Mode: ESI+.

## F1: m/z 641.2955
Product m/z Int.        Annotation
81.0704     312         C6H9+
275.2006    301         C18H27O2+
422.2435    323         C25H32N3O3+
547.2703    778
549.2495    365
550.2573    999         C30H36N3O7+ (C6H5N lost)
579.2963    397
591.2598    279
605.2756    667         C36H37N4O5+ (2 H2O lost)
623.2862    593         C36H39N4O6+ (H2O lost)
Annotation?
Ion formula probably C36H41N4O7+. (p = 0.63). RT 925 s.

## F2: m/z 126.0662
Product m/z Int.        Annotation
56.0502     173         C3H6N+ (C2H2N2O lost)
58.0658     140         C3H8N+ (C2N2O lost)
59.0611     765         C2H7N2+ (C3HNO lost)
68.0501     999         C4H6N+ (CH2N2O lost)
70.0657     136         C4H8N+ (CN2O lost)
83.0610     149         C4H7N2+ (HNCO lost)
85.0766     367
86.0844     156
109.0762    313
126.0664    192         C5H8N3O+ (precursor)
Which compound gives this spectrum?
Ion C5H8N3O+, likely [M+H]+ of C5H7N3O; structure open. (p = 0.78). RT 922 s.

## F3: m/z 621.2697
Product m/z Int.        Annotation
389.1759    143
403.1915    148
417.1712    154
419.2225    138         C27H31O4+
431.1866    202
445.2018    144         C28H29O5+ (C8H8N4O lost)
533.2540    212
561.2494    999         C34H33N4O4+ (C2H4O2 lost)
593.2754    311
621.2703    914         C36H37N4O6+ (precursor)
What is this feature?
Ion C36H37N4O6+, likely [M+H]+ of C36H36N4O6; structure open. This scan alone may not settle the call. (p = 0.72). RT 928 s.

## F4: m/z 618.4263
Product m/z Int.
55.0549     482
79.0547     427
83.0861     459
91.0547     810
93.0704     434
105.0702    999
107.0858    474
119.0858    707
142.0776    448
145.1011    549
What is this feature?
Candidate ion formulas, none certain: C36H61NO5P+ (score 0.16, explains 100%). Low-mass fragments fit 145.1011 C11H13+, 119.0858 C9H11+, 107.0858 C8H11+, 105.0702 C8H9+, 93.0704 C7H9+, 91.0547 C7H7+, 83.0861 C6H11+, 79.0547 C6H7+, 55.0549 C4H7+. RT 930 s.

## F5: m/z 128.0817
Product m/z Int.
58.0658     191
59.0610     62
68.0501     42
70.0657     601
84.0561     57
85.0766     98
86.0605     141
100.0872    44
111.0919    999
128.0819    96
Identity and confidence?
Ion formula probably C5H10N3O+. RT 928 s.

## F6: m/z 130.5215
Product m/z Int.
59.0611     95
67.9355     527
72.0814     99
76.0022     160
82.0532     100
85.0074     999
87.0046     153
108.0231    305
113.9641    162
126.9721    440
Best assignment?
Not annotated. RT 924 s.

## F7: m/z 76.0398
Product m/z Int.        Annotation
58.0294     237         C2H4NO+ (H2O lost)
58.0658     56
59.0372     444
76.0399     999         C2H6NO2+ (precursor)
What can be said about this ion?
Ion formula probably C2H6NO2+. (p = 0.67). RT 924 s.
Candidates for C2H5NO2 [M+H]+, with the chance of each: N,N-dihydroxyethenamine, C=CN(O)O (0.11); Glycine, NCC(=O)O (0.08); Nitroethane, CC[N+](=O)[O-] (0.06); 2-hydroxyacetamide, NC(=O)CO (0.05); Acetohydroxamic acid, CC(=O)NO (0.04); none of these (0.66)

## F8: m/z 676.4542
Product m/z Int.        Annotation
60.0814     64          C3H10N+
71.0736     84
86.0970     392         C5H12N+
98.9846     107         H4O4P+
125.0000    323         C2H6O4P+
184.0734    999         C5H15NO4P+
Best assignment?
Ion formula probably C35H67NO9P+. RT 921 s.

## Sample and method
Source: Arabidopsis thaliana
MS platform: Q Exactive
Sample: treatment: wounding; time: 6 h after wounding; material: leaves; setting: far-red enriched light; method: C18 reverse phase, positive ESI, Q Exactive; extract: methanol-water (1:1); genotype: wild type (Col)
Project: Athaliana WT mutant 0-6h positive mode
